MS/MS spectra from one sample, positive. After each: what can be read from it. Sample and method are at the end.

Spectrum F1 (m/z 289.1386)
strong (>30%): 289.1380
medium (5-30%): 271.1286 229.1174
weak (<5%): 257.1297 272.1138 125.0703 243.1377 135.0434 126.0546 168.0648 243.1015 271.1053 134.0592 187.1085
Ion formula probably C12H21N2O6+. Estimated probability 0.89. Observed at 0.9 min.

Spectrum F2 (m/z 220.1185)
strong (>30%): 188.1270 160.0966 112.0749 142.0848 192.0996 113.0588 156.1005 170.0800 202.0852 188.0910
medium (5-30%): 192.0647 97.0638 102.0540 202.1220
Ion formula probably C9H18NO5+. This scan alone may not settle the call. Estimated probability 0.72. Observed at 1.1 min.

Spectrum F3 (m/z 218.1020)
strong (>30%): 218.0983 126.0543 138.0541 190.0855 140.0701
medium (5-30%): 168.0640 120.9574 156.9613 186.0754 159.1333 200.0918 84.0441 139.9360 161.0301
Ion formula probably C9H16NO5+. Estimated probability 0.77. Observed at 1.1 min.
Chance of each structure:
COCC1OC(O)C(NC(C)=O)C(O)C1O as [M+H-H2O]+, p=17%
COC1C(O)C(CO)OC(O)C1NC(C)=O as [M+H-H2O]+, p=9%
COC1OC2COC(C2O)C1NC(C)=O as [M+H]+, p=8%
Methyl 2-acetamido-2-deoxy-glucopyranoside, COC1OC(CO)C(O)C(O)C1NC(C)=O as [M+H-H2O]+, p=5%
not listed, p=61%

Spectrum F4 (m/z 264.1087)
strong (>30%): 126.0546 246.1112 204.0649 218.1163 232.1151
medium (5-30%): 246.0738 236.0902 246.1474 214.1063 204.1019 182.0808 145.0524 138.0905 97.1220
Fragments with one fitting formula: 138.0905 C8H12NO+, 126.0546 C6H8NO2+. Observed at 1.4 min.

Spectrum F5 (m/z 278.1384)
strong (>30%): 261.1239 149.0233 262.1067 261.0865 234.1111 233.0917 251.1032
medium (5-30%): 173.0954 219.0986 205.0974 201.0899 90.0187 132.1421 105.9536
Ion formula probably C15H20NO4+. This scan alone may not settle the call. Some main peaks are unassigned, so the spectrum may be mixed. Observed at 1.6 min.

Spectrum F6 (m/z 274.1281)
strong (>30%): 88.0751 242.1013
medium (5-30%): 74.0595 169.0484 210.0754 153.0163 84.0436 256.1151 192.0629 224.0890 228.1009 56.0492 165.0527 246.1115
Ion formula probably C12H20NO6+. Estimated probability 0.56. Observed at 1.7 min.

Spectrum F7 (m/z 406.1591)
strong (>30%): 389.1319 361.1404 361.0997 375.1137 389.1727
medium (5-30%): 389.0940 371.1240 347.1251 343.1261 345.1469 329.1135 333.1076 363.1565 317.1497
Neutral losses: NH3 to 389.1319, C2H7N to 361.0997. Observed at 2.0 min.

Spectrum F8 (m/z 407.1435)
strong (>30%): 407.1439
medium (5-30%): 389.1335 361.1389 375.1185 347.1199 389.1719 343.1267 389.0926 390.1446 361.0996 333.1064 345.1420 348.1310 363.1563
Tentative formulas, best first: C19H23N2O8+ (54% of fragment height). Top candidate: [M+H]+ of C19H22N2O8. Assuming C19H23N2O8+: main product ions: 389.1335 C19H21N2O7+, 375.1185 C18H19N2O7+, 361.1389 C18H21N2O6+. Neutral losses: CH2O2 + H2O to 343.1267. Observed at 2.2 min.

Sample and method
Source given for the study: environmental samples
MS platform: Q Exactive
Material: deep seawater dissolved organic matter
Setting: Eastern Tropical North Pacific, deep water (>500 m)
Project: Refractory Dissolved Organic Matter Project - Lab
